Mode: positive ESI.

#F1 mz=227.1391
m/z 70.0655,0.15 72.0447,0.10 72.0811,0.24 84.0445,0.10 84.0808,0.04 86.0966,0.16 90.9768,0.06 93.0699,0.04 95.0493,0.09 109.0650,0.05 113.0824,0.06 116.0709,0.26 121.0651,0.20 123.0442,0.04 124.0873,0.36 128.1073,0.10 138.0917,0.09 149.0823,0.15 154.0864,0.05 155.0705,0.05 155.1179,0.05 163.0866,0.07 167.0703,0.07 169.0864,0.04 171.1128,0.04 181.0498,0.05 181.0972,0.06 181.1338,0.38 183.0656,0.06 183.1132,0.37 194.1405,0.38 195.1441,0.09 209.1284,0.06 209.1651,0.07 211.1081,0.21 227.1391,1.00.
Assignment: Tentative composition C11H19N2O3+. Eluted at 0.9 min.
Peak formulas, by exact mass: 70.0655 C4H8N+; 72.0447 C3H6NO+; 72.0811 C4H10N+; 84.0445 C4H6NO+; 84.0808 C5H10N+; 86.0966 C5H12N+; 93.0699 C7H9+; 95.0493 C6H7O+; 109.0650 C7H9O+; 116.0709 C5H10NO2+; 121.0651 C8H9O+; 123.0442 C7H7O2+; 128.1073 C7H14NO+ loss of C4H5NO2; 138.0917 C8H12NO+ loss of C3H7NO2; 154.0864 C8H12NO2+ loss of C3H7NO; 155.0705 C8H11O3+ loss of C3H8N2; 155.1179 C8H15N2O+ loss of C3H4O2; 163.0866 C9H11N2O+ loss of C2H8O2; 167.0703 C9H11O3+ loss of C2H8N2; 169.0864 C9H13O3+ loss of C2H6N2; 171.1128 C8H15N2O2+ loss of C3H4O; 181.0972 C9H13N2O2+ loss of C2H6O; 181.1338 C10H17N2O+ loss of CH2O2; 183.1132 C9H15N2O2+ loss of C2H4O; 209.1284 C11H17N2O2+ loss of H2O; 211.1081 C10H15N2O3+ loss of CH4; 227.1391 precursor

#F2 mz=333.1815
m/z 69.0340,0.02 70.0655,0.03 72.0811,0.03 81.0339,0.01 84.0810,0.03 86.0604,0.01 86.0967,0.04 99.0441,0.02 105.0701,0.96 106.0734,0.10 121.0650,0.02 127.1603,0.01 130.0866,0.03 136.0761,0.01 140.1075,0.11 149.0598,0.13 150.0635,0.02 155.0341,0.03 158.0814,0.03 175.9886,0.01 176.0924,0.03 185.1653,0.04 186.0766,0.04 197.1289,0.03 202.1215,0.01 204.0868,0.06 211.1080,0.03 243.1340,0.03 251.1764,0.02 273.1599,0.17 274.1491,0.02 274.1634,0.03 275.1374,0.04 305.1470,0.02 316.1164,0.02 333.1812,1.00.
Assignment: Tentative composition C18H25N2O4+. Eluted at 0.9 min.
Peak formulas, by exact mass: 86.0967 C5H12N+; 105.0701 C8H9+; 140.1075 C8H14NO+; 149.0598 C9H9O2+; 186.0766 C8H12NO4+; 273.1599 C16H21N2O2+ loss of C2H4O2; 333.1812 precursor

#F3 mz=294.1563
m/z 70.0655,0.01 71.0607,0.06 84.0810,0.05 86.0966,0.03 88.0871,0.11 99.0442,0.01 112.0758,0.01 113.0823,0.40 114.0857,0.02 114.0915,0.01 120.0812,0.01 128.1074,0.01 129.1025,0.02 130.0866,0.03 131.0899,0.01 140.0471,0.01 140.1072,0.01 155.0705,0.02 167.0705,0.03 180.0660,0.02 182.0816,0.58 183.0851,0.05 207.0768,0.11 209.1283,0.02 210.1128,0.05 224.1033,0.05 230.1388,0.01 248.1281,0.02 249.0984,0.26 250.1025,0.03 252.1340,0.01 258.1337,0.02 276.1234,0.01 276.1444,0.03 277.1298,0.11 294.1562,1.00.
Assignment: Tentative composition C13H20N5O3+. Eluted at 0.9 min.
Peak formulas, by exact mass: 71.0607 C3H7N2+; 84.0810 C5H10N+; 86.0966 C5H12N+; 88.0871 C3H10N3+; 113.0823 C4H9N4+; 130.0866 C6H12NO2+; 167.0705 C9H11O3+; 182.0816 C9H12NO3+; 207.0768 C10H11N2O3+ loss of C3H9N3; 210.1128 C11H16NO3+ loss of C2H4N4; 224.1033 C10H14N3O3+ loss of C3H6N2; 249.0984 C11H13N4O3+ loss of C2H7N; 277.1298 C13H17N4O3+ loss of NH3; 294.1562 precursor

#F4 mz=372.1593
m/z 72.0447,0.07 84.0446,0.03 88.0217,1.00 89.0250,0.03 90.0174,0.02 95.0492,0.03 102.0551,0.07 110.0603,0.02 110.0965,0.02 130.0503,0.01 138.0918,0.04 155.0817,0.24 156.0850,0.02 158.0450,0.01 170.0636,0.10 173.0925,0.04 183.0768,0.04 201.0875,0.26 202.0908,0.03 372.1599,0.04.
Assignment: By mass alone: 155.0817 C7H11N2O2+, 102.0551 C4H8NO2+, 72.0447 C3H6NO+. Formula candidates: C16H26N3O5S+ (94% of fragment height). Eluted at 0.9 min.

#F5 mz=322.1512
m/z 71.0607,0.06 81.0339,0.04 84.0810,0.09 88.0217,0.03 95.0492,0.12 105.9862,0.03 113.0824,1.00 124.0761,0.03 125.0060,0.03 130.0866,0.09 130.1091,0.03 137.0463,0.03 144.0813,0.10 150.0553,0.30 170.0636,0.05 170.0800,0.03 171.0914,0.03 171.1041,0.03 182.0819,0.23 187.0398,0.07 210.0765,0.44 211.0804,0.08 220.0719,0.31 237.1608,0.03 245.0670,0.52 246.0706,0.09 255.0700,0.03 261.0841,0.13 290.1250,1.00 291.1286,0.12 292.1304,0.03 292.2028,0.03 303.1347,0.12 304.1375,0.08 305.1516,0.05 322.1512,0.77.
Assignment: Neutral losses: CH4O to 290.1250. Formula candidates: C14H20N5O4+ (80% of fragment height). If right, neutral C14H19N5O4, [M+H]+. Assuming C14H20N5O4+: fragments: 290.1250 C13H16N5O3+, 245.0670 C11H9N4O3+, 220.0719 C10H10N3O3+, 210.0765 C10H12NO4+, 187.0398 C11H7O3+, 182.0819 C9H12NO3+, 150.0553 C8H8NO2+, 144.0813 C10H10N+, 130.0866 C6H12NO2+, 113.0824 C4H9N4+, 95.0492 C6H7O+, 84.0810 C5H10N+, 71.0607 C3H7N2+. Eluted at 0.9 min.

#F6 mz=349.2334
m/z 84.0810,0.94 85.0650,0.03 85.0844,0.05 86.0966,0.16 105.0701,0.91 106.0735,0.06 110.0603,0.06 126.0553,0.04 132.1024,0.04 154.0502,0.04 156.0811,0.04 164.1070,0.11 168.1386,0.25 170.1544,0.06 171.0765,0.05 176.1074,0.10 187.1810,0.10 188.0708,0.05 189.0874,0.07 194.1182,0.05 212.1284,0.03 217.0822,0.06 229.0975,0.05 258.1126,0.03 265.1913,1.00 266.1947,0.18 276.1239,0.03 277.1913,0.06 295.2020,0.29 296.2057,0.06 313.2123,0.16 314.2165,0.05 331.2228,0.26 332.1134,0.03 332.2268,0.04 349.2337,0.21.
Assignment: Likely formula C16H32N2O6 ([M+H]+, ion C16H33N2O6+). Eluted at 1.0 min.
Peak formulas, by exact mass: 84.0810 C5H10N+; 86.0966 C5H12N+; 105.0701 C8H9+; 110.0603 C6H8NO+; 126.0553 C6H8NO2+; 154.0502 C7H8NO3+; 156.0811 C11H10N+; 164.1070 C10H14NO+; 168.1386 C10H18NO+; 170.1544 C10H20NO+; 171.0765 C7H11N2O3+; 176.1074 C11H14NO+; 187.1810 C10H23N2O+; 188.0708 C11H10NO2+; 189.0874 C7H13N2O4+; 265.1913 C15H25N2O2+ loss of CH8O4; 277.1913 C16H25N2O2+ loss of H8O4; 295.2020 C16H27N2O3+ loss of 3 H2O; 313.2123 C16H29N2O4+ loss of 2 H2O; 331.2228 C16H31N2O5+ loss of H2O; 349.2337 precursor

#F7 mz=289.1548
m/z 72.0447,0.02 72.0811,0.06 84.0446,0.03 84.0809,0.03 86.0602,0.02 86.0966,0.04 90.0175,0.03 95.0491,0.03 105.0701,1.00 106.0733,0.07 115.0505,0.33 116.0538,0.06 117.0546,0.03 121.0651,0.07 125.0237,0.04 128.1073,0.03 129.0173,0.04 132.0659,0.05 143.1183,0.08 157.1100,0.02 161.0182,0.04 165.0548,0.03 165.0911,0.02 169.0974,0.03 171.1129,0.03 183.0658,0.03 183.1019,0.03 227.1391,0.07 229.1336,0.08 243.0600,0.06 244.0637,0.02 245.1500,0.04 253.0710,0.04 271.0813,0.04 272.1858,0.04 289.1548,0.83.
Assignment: Tentative composition C16H21N2O3+. Eluted at 1.0 min.
Peak formulas, by exact mass: 72.0811 C4H10N+; 86.0966 C5H12N+; 105.0701 C8H9+; 115.0505 C4H7N2O2+; 121.0651 C8H9O+; 125.0237 C6H5O3+; 132.0659 C5H10NO3+; 143.1183 C7H15N2O+; 229.1336 C14H17N2O+ loss of C2H4O2; 289.1548 precursor

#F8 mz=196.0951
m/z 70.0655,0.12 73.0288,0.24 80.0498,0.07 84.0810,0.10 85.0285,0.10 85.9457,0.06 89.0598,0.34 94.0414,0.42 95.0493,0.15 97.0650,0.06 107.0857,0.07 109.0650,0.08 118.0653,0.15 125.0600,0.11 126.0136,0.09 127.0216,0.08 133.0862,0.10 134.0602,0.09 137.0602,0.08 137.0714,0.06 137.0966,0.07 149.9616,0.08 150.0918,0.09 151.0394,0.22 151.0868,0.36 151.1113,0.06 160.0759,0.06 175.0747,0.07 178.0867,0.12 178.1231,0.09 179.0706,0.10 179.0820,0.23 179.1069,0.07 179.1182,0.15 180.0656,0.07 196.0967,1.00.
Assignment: Tentative composition C10H14NO3+. Eluted at 1.0 min.
Peak formulas, by exact mass: 70.0655 C4H8N+; 73.0288 C3H5O2+; 80.0498 C5H6N+; 84.0810 C5H10N+; 85.0285 C4H5O2+; 89.0598 C4H9O2+; 94.0414 C6H6O+•; 95.0493 C6H7O+; 97.0650 C6H9O+ loss of C4H5NO2; 107.0857 C8H11+ loss of C2H3NO3; 109.0650 C7H9O+ loss of C3H5NO2; 118.0653 C8H8N+ loss of C2H6O3; 125.0600 C7H9O2+ loss of C3H5NO; 134.0602 C8H8NO+ loss of C2H6O2; 137.0602 C8H9O2+ loss of C2H5NO; 137.0966 C9H13O+ loss of CHNO2; 150.0918 C9H12NO+ loss of CH2O2; 151.0394 C8H7O3+ loss of C2H7N; 160.0759 C10H10NO+ loss of 2 H2O; 178.0867 C10H12NO2+ loss of H2O; 179.0706 C10H11O3+ loss of NH3; 180.0656 C9H10NO3+ loss of CH4; 196.0967 precursor

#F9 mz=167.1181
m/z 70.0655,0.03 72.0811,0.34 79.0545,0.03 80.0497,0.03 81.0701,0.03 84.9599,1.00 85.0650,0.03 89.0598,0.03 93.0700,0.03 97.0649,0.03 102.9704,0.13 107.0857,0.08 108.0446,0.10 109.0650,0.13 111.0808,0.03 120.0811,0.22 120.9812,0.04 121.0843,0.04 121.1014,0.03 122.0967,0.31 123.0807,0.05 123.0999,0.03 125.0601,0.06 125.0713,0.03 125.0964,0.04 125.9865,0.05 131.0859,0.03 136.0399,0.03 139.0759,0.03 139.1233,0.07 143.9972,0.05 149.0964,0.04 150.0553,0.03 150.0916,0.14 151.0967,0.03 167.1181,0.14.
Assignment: Tentative composition C9H15N2O+. Eluted at 1.0 min.

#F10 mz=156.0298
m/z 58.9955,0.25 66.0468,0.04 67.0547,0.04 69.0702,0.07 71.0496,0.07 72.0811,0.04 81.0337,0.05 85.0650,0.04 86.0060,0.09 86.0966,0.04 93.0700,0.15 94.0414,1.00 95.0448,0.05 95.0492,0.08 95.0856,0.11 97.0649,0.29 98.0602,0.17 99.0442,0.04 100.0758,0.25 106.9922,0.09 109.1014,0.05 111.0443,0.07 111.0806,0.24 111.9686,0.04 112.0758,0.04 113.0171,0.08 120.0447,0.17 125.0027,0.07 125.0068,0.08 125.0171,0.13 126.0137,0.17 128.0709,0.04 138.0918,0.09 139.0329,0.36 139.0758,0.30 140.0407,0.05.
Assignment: Unknown. Eluted at 1.0 min.

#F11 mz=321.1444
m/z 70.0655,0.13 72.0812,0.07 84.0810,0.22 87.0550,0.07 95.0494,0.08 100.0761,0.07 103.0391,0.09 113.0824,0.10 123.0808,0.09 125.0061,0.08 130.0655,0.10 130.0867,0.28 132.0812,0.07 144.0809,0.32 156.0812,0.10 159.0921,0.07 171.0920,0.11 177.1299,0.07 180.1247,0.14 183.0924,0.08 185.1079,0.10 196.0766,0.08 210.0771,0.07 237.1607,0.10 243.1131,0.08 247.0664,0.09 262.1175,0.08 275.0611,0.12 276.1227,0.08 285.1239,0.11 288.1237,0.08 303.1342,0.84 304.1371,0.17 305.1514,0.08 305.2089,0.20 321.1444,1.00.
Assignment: Tentative composition C16H21N2O5+. Eluted at 1.1 min.
Peak formulas, by exact mass: 70.0655 C4H8N+; 72.0812 C4H10N+; 84.0810 C5H10N+; 87.0550 C3H7N2O+; 95.0494 C6H7O+; 100.0761 C5H10NO+; 103.0391 C4H7O3+; 123.0808 C8H11O+; 130.0655 C9H8N+; 130.0867 C6H12NO2+; 132.0812 C9H10N+; 144.0809 C10H10N+; 156.0812 C11H10N+; 159.0921 C10H11N2+; 171.0920 C11H11N2+; 183.0924 C12H11N2+; 185.1079 C12H13N2+; 196.0766 C13H10NO+; 210.0771 C10H12NO4+; 237.1607 C13H21N2O2+ loss of C3O3; 243.1131 C14H15N2O2+ loss of C2H6O3; 276.1227 C15H18NO4+ loss of CH3NO; 285.1239 C16H17N2O3+ loss of 2 H2O; 303.1342 C16H19N2O4+ loss of H2O; 321.1444 precursor

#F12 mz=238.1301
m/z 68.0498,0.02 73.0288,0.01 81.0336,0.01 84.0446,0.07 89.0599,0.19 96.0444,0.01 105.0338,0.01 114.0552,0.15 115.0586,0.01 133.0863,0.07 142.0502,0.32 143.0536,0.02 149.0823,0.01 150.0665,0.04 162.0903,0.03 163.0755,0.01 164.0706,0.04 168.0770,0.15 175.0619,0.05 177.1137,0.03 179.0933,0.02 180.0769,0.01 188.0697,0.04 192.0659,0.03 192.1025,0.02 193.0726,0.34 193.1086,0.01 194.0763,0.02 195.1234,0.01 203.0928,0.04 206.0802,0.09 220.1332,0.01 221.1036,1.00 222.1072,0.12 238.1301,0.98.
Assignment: Tentative composition C10H16N5O2+. Another ion of the same compound would help confirm this. Eluted at 1.1 min.
Peak formulas, by exact mass: 84.0446 C4H6NO+; 114.0552 C5H8NO2+; 150.0665 C7H8N3O+ loss of C3H8N2O; 168.0770 C7H10N3O2+ loss of C3H6N2; 175.0619 C8H7N4O+ loss of C2H9NO; 193.0726 C8H9N4O2+ loss of C2H7N; 221.1036 C10H13N4O2+ loss of NH3; 238.1301 precursor

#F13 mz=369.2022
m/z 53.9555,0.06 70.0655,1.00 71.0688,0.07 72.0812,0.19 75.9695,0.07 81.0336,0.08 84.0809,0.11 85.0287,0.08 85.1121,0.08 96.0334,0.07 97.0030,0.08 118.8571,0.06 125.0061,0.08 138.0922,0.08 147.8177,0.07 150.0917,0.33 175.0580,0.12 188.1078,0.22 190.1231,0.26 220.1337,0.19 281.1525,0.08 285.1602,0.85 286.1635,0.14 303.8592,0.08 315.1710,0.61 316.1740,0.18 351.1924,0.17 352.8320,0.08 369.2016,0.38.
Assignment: Likely formula C18H28N2O6 ([M+H]+, ion C18H29N2O6+). Class: Benzene and substituted derivatives. Eluted at 1.2 min.
Structure candidates for C18H28N2O6 [M+H]+, most likely first: O=C(Cc1ccccc1)NCCCCNCC(=O)C(O)C(O)C(O)CO (in silico) (0.20); other (0.80)
Peak formulas, by exact mass: 70.0655 C4H8N+; 72.0812 C4H10N+; 81.0336 C5H5O+; 84.0809 C5H10N+; 85.0287 C4H5O2+; 97.0030 C3HN2O2+; 138.0922 C8H12NO+; 150.0917 C9H12NO+; 188.1078 C12H14NO+; 190.1231 C12H16NO+; 220.1337 C13H18NO2+; 285.1602 C17H21N2O2+ loss of CH8O4; 315.1710 C18H23N2O3+ loss of 3 H2O; 351.1924 C18H27N2O5+ loss of H2O; 369.2016 precursor

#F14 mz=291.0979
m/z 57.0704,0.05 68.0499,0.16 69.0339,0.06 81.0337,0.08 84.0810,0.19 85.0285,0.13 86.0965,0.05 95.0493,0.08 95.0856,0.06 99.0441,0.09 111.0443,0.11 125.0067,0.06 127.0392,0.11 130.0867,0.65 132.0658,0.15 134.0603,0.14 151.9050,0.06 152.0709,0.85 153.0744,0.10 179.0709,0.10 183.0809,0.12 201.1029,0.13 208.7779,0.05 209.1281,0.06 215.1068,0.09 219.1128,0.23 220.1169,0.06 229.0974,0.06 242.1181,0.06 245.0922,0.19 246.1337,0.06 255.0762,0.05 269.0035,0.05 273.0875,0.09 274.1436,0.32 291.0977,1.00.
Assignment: Likely formula C14H14N2O5 ([M+H]+, ion C14H15N2O5+). Eluted at 1.2 min.
Peak formulas, by exact mass: 57.0704 C4H9+; 68.0499 C4H6N+; 69.0339 C4H5O+; 81.0337 C5H5O+; 84.0810 C5H10N+; 85.0285 C4H5O2+; 95.0493 C6H7O+; 95.0856 C7H11+; 99.0441 C5H7O2+; 111.0443 C6H7O2+; 127.0392 C6H7O3+; 132.0658 C5H10NO3+; 134.0603 C8H8NO+; 152.0709 C8H10NO2+; 179.0709 C10H11O3+; 183.0809 C13H11O+; 201.1029 C12H13N2O+ loss of C2H2O4; 219.1128 C12H15N2O2+ loss of C2O3; 229.0974 C13H13N2O2+ loss of CH2O3; 245.0922 C13H13N2O3+ loss of CH2O2; 255.0762 C14H11N2O3+ loss of 2 H2O; 273.0875 C14H13N2O4+ loss of H2O; 291.0977 precursor

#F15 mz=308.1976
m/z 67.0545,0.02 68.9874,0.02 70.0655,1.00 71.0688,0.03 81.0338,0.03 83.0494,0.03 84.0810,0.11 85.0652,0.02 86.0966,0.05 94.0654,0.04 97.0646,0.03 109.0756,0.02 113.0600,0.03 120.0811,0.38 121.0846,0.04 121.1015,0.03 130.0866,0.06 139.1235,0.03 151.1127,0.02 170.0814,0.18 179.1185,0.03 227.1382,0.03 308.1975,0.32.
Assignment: Tentative composition C16H26N3O3+. Eluted at 1.3 min.
Peak formulas, by exact mass: 70.0655 C4H8N+; 84.0810 C5H10N+; 86.0966 C5H12N+; 94.0654 C6H8N+; 120.0811 C8H10N+; 130.0866 C6H12NO2+; 170.0814 C8H12NO3+; 308.1975 precursor

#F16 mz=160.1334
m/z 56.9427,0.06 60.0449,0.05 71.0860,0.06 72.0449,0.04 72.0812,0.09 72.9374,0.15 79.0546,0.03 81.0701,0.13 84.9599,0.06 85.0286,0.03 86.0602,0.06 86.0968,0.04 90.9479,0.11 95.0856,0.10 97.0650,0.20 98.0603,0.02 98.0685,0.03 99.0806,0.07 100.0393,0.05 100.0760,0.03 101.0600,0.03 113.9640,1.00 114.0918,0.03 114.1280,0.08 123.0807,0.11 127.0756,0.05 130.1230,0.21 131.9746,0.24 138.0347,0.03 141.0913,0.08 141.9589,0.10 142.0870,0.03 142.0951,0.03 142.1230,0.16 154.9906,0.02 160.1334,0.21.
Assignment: Ion formula C8H18NO2+; adduct and structure open. Some main peaks are unassigned, so the spectrum may be mixed. Eluted at 1.4 min.

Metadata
Species: Homo sapiens
MS platform: Q Exactive
Study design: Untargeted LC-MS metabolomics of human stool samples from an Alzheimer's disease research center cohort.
Sample: material: stool
Dataset: U19 Stanford ADRC Samples
MassIVE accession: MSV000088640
